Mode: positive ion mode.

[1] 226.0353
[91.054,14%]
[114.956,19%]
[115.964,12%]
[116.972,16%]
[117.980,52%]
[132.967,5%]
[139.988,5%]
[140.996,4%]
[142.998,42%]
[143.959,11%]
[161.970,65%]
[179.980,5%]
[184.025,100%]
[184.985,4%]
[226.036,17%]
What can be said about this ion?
Reads as inorganic or metal-containing ion. This scan alone may not settle the call. Estimated probability 0.78. RT 6.2 min.

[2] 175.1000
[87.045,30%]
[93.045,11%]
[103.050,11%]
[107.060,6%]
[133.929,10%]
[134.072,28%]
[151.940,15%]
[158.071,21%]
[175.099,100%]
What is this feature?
No formula scored well. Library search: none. RT 6.1 min.

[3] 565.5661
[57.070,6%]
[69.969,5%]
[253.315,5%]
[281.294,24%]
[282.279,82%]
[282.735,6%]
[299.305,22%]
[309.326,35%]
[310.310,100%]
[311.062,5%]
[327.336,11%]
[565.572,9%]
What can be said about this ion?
[M+H]+ of C36H72N2O2; probably N-[2-(hexadecanoylamino)ethyl]octadecanamide, CCCCCCCCCCCCCCCCCC(=O)NCCNC(=O)CCCCCCCCCCCCCCC or a near isomer. Class: Fatty Acyls. Estimated probability 0.73. RT 6.1 min.
Candidates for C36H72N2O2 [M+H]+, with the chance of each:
N-[2-(hexadecanoylamino)ethyl]octadecanamide, CCCCCCCCCCCCCCCCCC(=O)NCCNC(=O)CCCCCCCCCCCCCCC, p=73%
other, p=27%
Fragment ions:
m/z 57.070 C4H9+
m/z 281.294 C18H37N2+
m/z 282.279 C18H36NO+
m/z 299.305 C18H39N2O+
m/z 309.326 C20H41N2+
m/z 310.310 C20H40NO+
m/z 327.336 C20H43N2O+
m/z 565.572 precursor

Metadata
Instrument: Q Exactive
Sample: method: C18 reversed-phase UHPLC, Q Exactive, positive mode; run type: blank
Project: EMP 500 Metabolomics
Keywords: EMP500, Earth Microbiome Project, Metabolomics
